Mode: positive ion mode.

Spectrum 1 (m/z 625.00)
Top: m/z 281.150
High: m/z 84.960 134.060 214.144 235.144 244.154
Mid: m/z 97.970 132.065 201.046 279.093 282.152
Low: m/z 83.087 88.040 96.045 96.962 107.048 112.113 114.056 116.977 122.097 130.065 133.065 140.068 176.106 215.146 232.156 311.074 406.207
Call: Likely inorganic or metal-containing ion. A better scan would help confirm this. RT 2.2 min.

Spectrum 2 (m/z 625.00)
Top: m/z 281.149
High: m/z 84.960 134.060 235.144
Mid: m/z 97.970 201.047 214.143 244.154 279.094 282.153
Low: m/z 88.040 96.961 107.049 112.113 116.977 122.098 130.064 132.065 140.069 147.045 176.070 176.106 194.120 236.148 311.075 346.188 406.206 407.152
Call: Likely inorganic or metal-containing ion. A better scan would help confirm this. RT 2.2 min.

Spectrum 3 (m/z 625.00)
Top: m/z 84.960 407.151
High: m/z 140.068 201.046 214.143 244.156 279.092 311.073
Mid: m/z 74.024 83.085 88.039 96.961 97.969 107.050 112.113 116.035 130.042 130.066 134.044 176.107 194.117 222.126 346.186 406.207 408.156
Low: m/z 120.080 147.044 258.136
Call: Likely inorganic or metal-containing ion. A better scan would help confirm this. RT 2.2 min.

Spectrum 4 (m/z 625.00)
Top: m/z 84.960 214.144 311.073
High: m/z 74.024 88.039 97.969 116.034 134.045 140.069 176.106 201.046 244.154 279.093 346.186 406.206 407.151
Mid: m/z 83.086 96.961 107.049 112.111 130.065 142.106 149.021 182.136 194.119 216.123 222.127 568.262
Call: Likely inorganic or metal-containing ion. A better scan would help confirm this. RT 2.2 min.

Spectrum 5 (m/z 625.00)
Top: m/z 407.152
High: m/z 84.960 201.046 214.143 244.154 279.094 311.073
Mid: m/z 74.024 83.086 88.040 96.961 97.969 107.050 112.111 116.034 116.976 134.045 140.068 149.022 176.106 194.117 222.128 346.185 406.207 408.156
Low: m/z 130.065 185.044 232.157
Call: Likely inorganic or metal-containing ion. A better scan would help confirm this. RT 2.2 min.

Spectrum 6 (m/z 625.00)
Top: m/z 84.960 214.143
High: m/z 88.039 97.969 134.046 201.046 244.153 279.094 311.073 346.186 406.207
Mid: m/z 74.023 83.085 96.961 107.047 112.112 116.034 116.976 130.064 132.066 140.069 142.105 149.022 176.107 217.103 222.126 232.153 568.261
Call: Likely inorganic or metal-containing ion. A better scan would help confirm this. RT 2.2 min.

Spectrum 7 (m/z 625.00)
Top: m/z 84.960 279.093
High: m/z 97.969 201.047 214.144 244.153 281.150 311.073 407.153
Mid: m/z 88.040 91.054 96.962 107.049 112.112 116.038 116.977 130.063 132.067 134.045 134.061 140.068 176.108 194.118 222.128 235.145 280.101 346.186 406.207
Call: Likely inorganic or metal-containing ion. A better scan would help confirm this. RT 2.2 min.

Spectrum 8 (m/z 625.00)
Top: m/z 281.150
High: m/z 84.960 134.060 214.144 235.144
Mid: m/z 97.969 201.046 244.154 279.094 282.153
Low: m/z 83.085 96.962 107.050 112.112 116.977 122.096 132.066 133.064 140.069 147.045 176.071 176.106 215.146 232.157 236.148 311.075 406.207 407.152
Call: Likely inorganic or metal-containing ion. A better scan would help confirm this. RT 2.2 min.

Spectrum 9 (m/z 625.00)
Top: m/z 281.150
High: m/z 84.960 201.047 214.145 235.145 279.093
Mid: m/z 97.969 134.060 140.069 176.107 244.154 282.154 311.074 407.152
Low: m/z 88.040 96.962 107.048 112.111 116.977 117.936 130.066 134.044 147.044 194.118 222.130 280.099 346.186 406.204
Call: Likely inorganic or metal-containing ion. A better scan would help confirm this. RT 2.2 min.

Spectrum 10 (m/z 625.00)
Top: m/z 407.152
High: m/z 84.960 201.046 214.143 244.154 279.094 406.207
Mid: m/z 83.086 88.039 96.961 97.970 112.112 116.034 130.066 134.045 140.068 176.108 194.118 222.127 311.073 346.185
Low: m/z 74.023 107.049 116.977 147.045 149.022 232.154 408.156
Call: Likely inorganic or metal-containing ion. A better scan would help confirm this. RT 2.2 min.

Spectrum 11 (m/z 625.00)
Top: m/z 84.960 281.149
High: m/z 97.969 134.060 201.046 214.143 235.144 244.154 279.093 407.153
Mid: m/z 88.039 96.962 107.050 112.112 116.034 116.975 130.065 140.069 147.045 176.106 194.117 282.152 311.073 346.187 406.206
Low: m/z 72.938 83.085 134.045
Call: Likely inorganic or metal-containing ion. A better scan would help confirm this. RT 2.2 min.

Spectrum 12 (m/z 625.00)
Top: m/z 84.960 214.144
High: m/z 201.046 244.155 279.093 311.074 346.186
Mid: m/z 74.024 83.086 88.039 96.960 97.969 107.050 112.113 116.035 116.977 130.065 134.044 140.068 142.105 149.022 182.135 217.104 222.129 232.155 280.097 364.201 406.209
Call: Likely inorganic or metal-containing ion. A better scan would help confirm this. RT 2.2 min.

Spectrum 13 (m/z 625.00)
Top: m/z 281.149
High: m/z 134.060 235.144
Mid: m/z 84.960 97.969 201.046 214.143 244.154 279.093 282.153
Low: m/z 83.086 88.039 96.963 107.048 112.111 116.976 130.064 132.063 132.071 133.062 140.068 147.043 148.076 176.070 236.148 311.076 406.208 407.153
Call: Likely inorganic or metal-containing ion. A better scan would help confirm this. RT 2.2 min.

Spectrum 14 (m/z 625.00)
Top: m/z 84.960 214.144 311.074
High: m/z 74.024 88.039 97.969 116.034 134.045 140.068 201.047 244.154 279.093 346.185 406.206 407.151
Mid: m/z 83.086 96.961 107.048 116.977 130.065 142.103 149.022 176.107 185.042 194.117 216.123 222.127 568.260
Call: Likely inorganic or metal-containing ion. A better scan would help confirm this. RT 2.2 min.

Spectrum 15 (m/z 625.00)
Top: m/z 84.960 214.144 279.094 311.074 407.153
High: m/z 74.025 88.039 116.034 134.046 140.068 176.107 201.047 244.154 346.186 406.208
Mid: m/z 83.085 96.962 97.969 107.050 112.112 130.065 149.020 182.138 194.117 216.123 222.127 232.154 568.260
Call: Likely inorganic or metal-containing ion. A better scan would help confirm this. RT 2.2 min.

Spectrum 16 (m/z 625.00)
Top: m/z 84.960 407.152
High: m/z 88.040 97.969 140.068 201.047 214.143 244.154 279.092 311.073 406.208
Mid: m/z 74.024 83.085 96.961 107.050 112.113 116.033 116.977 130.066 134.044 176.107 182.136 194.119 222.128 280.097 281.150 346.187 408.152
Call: Likely inorganic or metal-containing ion. A better scan would help confirm this. RT 2.2 min.

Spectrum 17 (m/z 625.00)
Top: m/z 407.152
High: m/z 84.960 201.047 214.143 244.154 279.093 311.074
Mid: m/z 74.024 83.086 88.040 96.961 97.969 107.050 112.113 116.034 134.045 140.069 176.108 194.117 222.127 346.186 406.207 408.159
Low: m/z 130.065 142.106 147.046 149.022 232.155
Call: Likely inorganic or metal-containing ion. A better scan would help confirm this. RT 2.2 min.

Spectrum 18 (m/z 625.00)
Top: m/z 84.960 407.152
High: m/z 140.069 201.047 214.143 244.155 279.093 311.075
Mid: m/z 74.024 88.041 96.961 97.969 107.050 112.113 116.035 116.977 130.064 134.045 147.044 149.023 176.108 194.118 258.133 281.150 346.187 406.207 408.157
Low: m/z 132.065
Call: Likely inorganic or metal-containing ion. A better scan would help confirm this. RT 2.2 min.

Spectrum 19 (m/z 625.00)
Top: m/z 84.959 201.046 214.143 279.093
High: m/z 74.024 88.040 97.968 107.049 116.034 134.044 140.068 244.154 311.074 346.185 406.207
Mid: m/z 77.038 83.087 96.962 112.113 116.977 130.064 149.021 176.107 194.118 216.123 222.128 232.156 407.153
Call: Likely inorganic or metal-containing ion. A better scan would help confirm this. RT 2.2 min.

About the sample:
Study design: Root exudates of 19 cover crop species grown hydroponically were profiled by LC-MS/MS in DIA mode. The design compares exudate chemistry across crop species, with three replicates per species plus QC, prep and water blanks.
Run type: pooled QC
Method: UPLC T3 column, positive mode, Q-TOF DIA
Title: CoverCrop RootExudates LCMS/MS DIA
